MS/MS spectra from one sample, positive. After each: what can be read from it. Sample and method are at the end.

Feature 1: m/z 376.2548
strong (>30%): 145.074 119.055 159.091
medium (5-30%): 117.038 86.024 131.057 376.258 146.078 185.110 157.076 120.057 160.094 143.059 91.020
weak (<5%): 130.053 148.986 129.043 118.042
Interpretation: By mass alone: 159.091 C10H11N2+, 157.076 C10H9N2+, 86.024 C3H4NO2+. No confident formula. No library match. Elutes at 5.7 min.

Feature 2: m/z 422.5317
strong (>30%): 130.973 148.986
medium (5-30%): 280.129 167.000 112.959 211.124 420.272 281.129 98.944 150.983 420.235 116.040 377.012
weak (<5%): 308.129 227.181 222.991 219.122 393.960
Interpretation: Reads as inorganic or metal-containing ion. A better scan would help confirm this. Elutes at 4.5 min.

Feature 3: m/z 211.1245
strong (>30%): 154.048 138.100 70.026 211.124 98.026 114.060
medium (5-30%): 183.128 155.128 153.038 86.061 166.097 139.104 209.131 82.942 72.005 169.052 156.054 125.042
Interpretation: No confident formula. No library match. Elutes at 4.8 min.

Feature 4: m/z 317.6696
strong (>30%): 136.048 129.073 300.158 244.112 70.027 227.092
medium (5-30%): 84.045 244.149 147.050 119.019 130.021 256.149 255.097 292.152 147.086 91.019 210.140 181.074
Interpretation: By mass alone: 84.045 C4H6NO+. No confident formula. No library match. Elutes at 2.1 min.

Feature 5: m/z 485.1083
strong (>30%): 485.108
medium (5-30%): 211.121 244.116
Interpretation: Reads as siloxane background ion. A better scan would help confirm this. Elutes at 5.8 min.

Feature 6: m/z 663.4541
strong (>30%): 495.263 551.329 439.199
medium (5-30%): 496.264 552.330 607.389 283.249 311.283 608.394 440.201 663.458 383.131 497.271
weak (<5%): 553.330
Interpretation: The ion is C42H64O4P+. A better scan would help confirm this. Elutes at 7.3 min.

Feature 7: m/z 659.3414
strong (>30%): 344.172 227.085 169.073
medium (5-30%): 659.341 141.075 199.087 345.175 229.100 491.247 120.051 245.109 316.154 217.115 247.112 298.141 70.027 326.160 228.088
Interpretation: Best ion formula, uncertain: C32H47N6O9+. The call may need more than this one scan. Elutes at 3.0 min.
Candidates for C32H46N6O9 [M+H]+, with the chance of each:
CC(N)C(=O)N1CCCC1C(=O)NC(Cc1ccccc1)C(=O)N1CCCC1C(=O)NC(CCC(=O)O)C(=O)NC(C(=O)O)C(C)C (in silico) 15%
not listed 85%
Assigned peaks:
169.073 = C8H11NO3+•
199.087 = C12H11N2O+
227.085 = C18H11+
229.100 = C18H13+
245.109 = C5H17N4O7+
247.112 = C18H15O+
316.154 = C18H22NO4+
491.247 = C19H35N6O9+
659.341 = precursor

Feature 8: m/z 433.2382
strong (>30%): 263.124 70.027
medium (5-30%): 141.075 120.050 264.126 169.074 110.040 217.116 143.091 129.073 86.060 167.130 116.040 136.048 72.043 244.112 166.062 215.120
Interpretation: By mass alone: 86.060 C4H8NO+. No confident formula. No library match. Elutes at 2.8 min.

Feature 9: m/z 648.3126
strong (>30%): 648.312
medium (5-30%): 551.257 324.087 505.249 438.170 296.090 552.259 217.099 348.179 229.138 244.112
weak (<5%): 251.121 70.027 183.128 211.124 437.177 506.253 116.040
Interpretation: No confident formula. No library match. Elutes at 4.0 min.

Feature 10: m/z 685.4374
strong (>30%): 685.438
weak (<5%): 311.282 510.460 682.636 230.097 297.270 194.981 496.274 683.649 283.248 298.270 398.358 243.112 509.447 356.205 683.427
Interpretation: Best ion formula, uncertain: C37H67O7P2+. A better scan would help confirm this. Elutes at 7.3 min.

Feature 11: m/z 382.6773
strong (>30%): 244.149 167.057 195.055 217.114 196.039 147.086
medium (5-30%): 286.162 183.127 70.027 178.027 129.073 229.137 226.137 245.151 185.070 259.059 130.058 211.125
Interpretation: No confident formula. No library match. Elutes at 2.3 min.

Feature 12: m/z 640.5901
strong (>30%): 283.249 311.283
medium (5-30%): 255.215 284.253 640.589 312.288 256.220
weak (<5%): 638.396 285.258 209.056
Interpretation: Best ion formula, uncertain: C39H78NO5+. Elutes at 6.2 min.

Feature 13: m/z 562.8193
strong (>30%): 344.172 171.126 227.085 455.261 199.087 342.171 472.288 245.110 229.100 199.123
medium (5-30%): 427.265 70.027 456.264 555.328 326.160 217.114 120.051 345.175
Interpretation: No confident formula. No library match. Elutes at 3.4 min.

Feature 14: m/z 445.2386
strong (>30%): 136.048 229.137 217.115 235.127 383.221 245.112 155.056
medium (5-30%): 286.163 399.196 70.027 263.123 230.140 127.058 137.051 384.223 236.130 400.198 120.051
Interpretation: Likely magnesium adduct ion: MgC17H38N2O8Na+. Elutes at 3.4 min.

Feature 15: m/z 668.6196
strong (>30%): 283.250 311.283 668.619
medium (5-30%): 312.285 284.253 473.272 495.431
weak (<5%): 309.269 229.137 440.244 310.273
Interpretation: Best ion formula, uncertain: C41H82NO5+. The call may need more than this one scan. Elutes at 6.7 min.

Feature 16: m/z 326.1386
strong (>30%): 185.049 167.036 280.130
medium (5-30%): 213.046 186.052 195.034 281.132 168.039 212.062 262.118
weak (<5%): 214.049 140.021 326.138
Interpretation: Ion C19H20NO4+, likely [M+H]+ of C19H19NO4; structure open. Elutes at 4.6 min.

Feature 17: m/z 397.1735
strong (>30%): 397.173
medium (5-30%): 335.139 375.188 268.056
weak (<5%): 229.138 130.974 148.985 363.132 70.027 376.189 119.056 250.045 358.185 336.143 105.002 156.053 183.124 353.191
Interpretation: Best ion formula, uncertain: C20H26N2NaO5+. A better scan would help confirm this. Elutes at 4.6 min.

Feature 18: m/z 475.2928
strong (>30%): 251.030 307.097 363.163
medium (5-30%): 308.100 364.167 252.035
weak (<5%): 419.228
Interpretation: Best ion formula, uncertain: C26H35N8O+. This ion alone may not settle the call. Much of the strong signal is not assigned to this ion. Elutes at 5.7 min.

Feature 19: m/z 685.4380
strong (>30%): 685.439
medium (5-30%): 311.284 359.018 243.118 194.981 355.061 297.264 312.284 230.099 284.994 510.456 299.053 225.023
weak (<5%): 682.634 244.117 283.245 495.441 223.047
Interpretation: The ion is C42H63NaO4P+. This ion alone may not settle the call. Elutes at 6.9 min.

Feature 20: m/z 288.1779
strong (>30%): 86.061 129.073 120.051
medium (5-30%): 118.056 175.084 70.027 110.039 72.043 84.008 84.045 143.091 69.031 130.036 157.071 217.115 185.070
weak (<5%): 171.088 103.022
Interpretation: Likely magnesium adduct ion: MgC11H26N3O4+. Elutes at 2.3 min.

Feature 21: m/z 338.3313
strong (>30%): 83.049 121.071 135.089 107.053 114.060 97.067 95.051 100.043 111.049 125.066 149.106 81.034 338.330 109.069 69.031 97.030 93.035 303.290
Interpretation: By mass alone: 83.049 C5H7O+, 81.034 C5H5O+. No confident formula. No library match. Elutes at 6.8 min.

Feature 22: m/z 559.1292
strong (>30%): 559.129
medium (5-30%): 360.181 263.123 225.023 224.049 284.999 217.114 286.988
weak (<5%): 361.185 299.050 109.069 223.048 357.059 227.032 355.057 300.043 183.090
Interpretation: Best ion formula, uncertain: C26H25ClN6NaO3S+. A better scan would help confirm this. Elutes at 6.2 min.
Candidates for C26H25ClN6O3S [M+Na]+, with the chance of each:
N#CCCN(C1CCCC1)S(=O)(=O)c1ccc(Nc2ncc3c(n2)-c2ccc(Cl)cc2NC(=O)C3)cc1 8%
[C-]#[N+]CCN(C1CCCC1)S(=O)(=O)c1ccc(Nc2ncc3c(n2)-c2ccc(Cl)cc2NC(=O)C3)cc1 3%
not listed 89%

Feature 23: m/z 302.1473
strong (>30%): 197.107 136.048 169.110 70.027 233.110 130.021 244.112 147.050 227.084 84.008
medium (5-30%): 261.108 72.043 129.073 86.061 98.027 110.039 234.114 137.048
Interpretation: By mass alone: 84.008 C3H2NO2+. No confident formula. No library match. Elutes at 2.4 min.

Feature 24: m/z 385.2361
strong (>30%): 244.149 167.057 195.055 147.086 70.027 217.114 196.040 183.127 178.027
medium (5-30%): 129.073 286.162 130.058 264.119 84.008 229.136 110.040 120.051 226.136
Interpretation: By mass alone: 84.008 C3H2NO2+. No confident formula. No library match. Elutes at 2.3 min.

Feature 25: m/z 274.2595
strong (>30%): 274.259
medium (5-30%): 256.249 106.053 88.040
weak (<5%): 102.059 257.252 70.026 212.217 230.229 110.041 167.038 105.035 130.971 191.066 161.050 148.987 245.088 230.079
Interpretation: Neutral losses: H2O to 256.249. No confident formula. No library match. Elutes at 4.2 min.

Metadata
Source: Staphylococcus sp.
Acquired on: impact HD
Material: culture extract of skin isolate
Extract: SPE HLB, 100% MeOH elution
Medium: TSB
Setting: human skin isolate
Dataset: Human Skin Microbiome Isolates
Keywords: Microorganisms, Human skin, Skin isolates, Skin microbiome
